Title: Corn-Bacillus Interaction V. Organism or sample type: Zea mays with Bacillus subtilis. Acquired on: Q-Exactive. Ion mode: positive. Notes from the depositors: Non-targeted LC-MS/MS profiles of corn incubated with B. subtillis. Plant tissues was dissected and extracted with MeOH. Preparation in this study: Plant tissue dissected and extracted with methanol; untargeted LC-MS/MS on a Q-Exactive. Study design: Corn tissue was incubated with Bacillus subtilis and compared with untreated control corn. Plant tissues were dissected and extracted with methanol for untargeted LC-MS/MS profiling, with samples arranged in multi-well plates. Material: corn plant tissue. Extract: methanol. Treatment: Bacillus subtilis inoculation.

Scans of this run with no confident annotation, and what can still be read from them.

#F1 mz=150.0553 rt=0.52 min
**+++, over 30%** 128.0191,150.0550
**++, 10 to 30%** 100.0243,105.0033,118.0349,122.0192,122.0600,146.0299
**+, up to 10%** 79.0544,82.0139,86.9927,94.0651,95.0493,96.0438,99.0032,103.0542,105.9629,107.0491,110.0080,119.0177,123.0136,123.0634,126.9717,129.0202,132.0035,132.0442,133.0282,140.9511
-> Composition C8H8NO2+; not identified further. A better scan would help confirm this.

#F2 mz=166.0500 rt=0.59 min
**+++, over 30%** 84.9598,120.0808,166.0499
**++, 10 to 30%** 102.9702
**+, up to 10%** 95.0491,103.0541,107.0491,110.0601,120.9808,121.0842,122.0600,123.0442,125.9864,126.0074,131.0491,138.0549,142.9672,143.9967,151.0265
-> Tentative composition C8H8NO3+. A better scan would help confirm this. Some main peaks are unassigned, so the spectrum may be mixed.

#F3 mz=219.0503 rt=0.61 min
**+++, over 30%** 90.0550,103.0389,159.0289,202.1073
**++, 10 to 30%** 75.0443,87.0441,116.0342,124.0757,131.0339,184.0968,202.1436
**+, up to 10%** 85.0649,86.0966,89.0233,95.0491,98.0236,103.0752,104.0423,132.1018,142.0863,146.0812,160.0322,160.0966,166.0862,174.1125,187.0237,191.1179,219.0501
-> C8H11O7+; most likely C8H10O7 as [M+H]+. No structure assigned. A better scan would help confirm this.
Peak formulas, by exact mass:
- 75.0443 = C3H7O2+
- 85.0649 = C5H9O+
- 87.0441 = C4H7O2+
- 89.0233 = C3H5O3+
- 95.0491 = C6H7O+
- 103.0389 = C4H7O3+
- 103.0752 = C5H11O2+
- 131.0339 = C5H7O4+
- 159.0289 = C6H7O5+
- 187.0237 = C7H7O6+
- 219.0501 = C8H11O7+ (precursor)

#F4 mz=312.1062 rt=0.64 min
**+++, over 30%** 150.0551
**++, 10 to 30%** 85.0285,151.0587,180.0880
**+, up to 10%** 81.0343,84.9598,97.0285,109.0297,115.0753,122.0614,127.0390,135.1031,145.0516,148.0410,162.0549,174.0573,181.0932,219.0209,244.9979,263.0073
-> Tentative composition C14H18NO7+.
Peak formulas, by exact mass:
- 85.0285 = C4H5O2+
- 97.0285 = C5H5O2+
- 115.0753 = C6H11O2+
- 127.0390 = C6H7O3+
- 150.0551 = C8H8NO2+

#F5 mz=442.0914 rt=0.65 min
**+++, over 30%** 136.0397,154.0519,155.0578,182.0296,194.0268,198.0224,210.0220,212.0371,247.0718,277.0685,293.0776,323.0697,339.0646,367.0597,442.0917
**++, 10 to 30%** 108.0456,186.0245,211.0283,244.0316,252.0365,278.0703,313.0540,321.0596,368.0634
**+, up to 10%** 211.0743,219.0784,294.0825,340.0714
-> Losses from the precursor: C2H5NO2 to 367.0597. Tentative formulas, best first: C17H20N3O9S+ (96% of fragment height).

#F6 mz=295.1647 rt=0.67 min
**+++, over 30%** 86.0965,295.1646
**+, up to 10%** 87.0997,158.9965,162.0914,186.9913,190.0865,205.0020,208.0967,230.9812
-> Tentatively Ile-Tyr, CCC(C)C(N)C(=O)NC(Cc1ccc(O)cc1)C(=O)O or a related isomer (C15H22N2O4, [M+H]+).
Chance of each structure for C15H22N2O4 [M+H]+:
- 15% H-Leu-Tyr-OH, CC(C)CC(N)C(=O)NC(Cc1ccc(O)cc1)C(=O)O
- 5% Ile-Tyr, CCC(C)C(N)C(=O)NC(Cc1ccc(O)cc1)C(=O)O
- 80% other
Peak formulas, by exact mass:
- 86.0965 = C5H12N+
- 295.1646 = C15H23N2O4+ (precursor)

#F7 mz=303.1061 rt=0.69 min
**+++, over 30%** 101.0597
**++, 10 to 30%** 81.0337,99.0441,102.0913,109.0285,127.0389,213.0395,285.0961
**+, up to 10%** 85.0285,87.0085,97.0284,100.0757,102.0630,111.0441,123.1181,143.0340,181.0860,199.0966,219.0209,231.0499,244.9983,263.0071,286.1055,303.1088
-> Tentative composition C13H19O8+. Another ion of the same compound would help confirm this.
Peak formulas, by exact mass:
- 81.0337 = C5H5O+
- 85.0285 = C4H5O2+
- 97.0284 = C5H5O2+
- 99.0441 = C5H7O2+
- 101.0597 = C5H9O2+
- 109.0285 = C6H5O2+
- 111.0441 = C6H7O2+
- 127.0389 = C6H7O3+
- 143.0340 = C6H7O4+
- 181.0860 = C10H13O3+
- 199.0966 = C10H15O4+
- 213.0395 = C9H9O6+
- 231.0499 = C9H11O7+
- 285.0961 = C13H17O7+
- 303.1088 = C13H19O8+ (precursor)

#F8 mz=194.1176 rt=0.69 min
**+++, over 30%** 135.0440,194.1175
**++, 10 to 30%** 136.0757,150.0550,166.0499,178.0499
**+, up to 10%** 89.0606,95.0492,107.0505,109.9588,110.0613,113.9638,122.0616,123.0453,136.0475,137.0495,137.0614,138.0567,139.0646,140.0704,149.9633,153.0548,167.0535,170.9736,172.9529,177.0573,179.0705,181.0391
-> C11H16NO2+; most likely C11H15NO2 as [M+H]+. No structure assigned.
Peak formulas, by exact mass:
- 95.0492 = C6H7O+
- 135.0440 = C8H7O2+
- 136.0757 = C8H10NO+
- 140.0704 = C7H10NO2+
- 150.0550 = C8H8NO2+
- 194.1175 = C11H16NO2+ (precursor)

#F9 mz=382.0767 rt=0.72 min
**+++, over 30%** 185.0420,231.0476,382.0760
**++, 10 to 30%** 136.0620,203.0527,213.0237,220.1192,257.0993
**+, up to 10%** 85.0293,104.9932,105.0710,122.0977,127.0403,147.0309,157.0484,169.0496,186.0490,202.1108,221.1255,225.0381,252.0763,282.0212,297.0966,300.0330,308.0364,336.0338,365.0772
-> Tentative composition C14H17NNaO10+. Another ion of the same compound would help confirm this.
Peak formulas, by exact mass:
- 85.0293 = C4H5O2+
- 169.0496 = C8H9O4+
- 185.0420 = C6H10NaO5+
- 203.0527 = C6H12NaO6+
- 213.0237 = C5H9O9+
- 231.0476 = C7H12NaO7+
- 282.0212 = C9H9NNaO8+
- 300.0330 = C9H11NNaO9+
- 336.0338 = C12H11NNaO9+
- 382.0760 = C14H17NNaO10+ (precursor)

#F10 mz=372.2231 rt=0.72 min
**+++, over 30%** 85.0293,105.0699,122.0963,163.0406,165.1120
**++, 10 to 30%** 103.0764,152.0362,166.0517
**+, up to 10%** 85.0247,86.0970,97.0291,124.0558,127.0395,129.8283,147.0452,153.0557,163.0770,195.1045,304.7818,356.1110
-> Small ions: 153.0557 C8H9O3+, 127.0395 C6H7O3+, 122.0963 C8H12N+, 105.0699 C8H9+, 103.0764 C5H11O2+, 97.0291 C5H5O2+, 86.0970 C5H12N+, 85.0293 C4H5O2+. Tentative formulas, best first: C15H34NO9+ (69% of fragment height).

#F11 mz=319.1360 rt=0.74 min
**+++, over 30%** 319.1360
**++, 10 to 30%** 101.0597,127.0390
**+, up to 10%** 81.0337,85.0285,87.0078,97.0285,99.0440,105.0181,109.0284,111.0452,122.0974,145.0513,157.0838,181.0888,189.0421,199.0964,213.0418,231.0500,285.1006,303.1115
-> C12H24NaO8+; most likely C12H24O8 as [M+Na]+. No structure assigned. A better scan would help confirm this.
Peak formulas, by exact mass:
- 81.0337 = C5H5O+
- 85.0285 = C4H5O2+
- 87.0078 = C3H3O3+
- 97.0285 = C5H5O2+
- 99.0440 = C5H7O2+
- 101.0597 = C5H9O2+
- 105.0181 = C3H5O4+
- 109.0284 = C6H5O2+
- 127.0390 = C6H7O3+
- 157.0838 = C6H14NaO3+
- 199.0964 = C10H15O4+
- 319.1360 = C12H24NaO8+ (precursor)

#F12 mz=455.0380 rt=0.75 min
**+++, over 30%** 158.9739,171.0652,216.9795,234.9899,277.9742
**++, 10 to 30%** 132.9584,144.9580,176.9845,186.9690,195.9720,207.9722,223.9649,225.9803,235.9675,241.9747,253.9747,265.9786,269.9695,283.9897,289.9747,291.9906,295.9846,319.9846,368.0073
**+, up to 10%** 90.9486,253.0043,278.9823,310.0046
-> Reads as inorganic or metal-containing ion.

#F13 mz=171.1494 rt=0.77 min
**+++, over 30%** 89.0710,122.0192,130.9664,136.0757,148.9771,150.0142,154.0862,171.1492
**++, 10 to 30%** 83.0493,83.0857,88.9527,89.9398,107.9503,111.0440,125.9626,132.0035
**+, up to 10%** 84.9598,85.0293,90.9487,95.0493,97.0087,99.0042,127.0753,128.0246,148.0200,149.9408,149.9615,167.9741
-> Tentative composition C9H19N2O+. A better scan would help confirm this. Some main peaks are unassigned, so the spectrum may be mixed.

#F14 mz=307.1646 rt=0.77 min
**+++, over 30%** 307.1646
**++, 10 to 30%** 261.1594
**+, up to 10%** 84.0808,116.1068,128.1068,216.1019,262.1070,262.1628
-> Tentative composition C16H23N2O4+. A better scan would help confirm this.
Peak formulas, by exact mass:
- 84.0808 = C5H10N+
- 128.1068 = C7H14NO+
- 216.1019 = C13H14NO2+
- 261.1594 = C15H21N2O2+
- 307.1646 = C16H23N2O4+ (precursor)

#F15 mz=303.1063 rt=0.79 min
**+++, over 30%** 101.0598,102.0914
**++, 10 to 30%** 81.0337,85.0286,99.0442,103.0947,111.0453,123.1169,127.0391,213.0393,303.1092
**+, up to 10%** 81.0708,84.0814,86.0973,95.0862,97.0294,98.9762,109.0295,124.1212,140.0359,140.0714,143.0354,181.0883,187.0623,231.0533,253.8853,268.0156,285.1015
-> Small ions: 123.1169 C9H15+, 97.0294 C5H5O2+, 85.0286 C4H5O2+, 81.0708 C6H9+.

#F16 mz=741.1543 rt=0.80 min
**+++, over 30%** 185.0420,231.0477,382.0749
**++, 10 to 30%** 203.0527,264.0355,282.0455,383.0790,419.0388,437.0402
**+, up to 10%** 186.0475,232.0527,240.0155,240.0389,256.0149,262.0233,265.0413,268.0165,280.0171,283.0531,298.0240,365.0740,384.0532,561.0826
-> Tentative composition C28H34N2NaO20+. Another ion of the same compound would help confirm this.
Peak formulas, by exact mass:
- 185.0420 = C6H10NaO5+
- 203.0527 = C6H12NaO6+
- 231.0477 = C7H12NaO7+
- 264.0355 = C8H10NO9+
- 282.0455 = C8H12NO10+
- 419.0388 = C8H16N2NaO16+

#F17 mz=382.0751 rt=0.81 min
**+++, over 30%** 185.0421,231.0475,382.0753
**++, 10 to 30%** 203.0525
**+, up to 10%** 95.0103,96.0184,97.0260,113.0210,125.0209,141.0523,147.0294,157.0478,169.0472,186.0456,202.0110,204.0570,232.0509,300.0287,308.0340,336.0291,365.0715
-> C14H17NNaO10+; most likely C14H17NO10 as [M+Na]+. No structure assigned. Another ion of the same compound would help confirm this.
Peak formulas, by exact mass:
- 147.0294 = C5H7O5+
- 169.0472 = C6H10NaO4+
- 185.0421 = C6H10NaO5+
- 203.0525 = C6H12NaO6+
- 231.0475 = C7H12NaO7+
- 382.0753 = C14H17NNaO10+ (precursor)

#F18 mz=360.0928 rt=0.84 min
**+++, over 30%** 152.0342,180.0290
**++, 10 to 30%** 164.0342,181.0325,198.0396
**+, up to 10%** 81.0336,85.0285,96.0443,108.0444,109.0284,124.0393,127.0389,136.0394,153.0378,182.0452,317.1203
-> Tentatively TRIBOA-glucoside, O=C1C(OC2OC(CO)C(O)C(O)C2O)Oc2cc(O)ccc2N1O or a related isomer (C14H17NO10, [M+H]+).
Chance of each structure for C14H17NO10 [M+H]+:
- 54% TRIBOA-glucoside, O=C1C(OC2OC(CO)C(O)C(O)C2O)Oc2cc(O)ccc2N1O
- 46% other
Peak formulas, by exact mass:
- 96.0443 = C5H6NO+
- 152.0342 = C7H6NO3+
- 164.0342 = C8H6NO3+
- 180.0290 = C8H6NO4+
- 182.0452 = C8H8NO4+
- 198.0396 = C8H8NO5+

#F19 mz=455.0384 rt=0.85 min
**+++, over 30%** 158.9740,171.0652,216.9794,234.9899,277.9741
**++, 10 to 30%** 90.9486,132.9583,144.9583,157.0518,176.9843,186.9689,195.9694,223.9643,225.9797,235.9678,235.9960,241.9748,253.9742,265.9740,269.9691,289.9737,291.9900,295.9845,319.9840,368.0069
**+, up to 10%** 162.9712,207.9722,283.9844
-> Reads as inorganic or metal-containing ion.
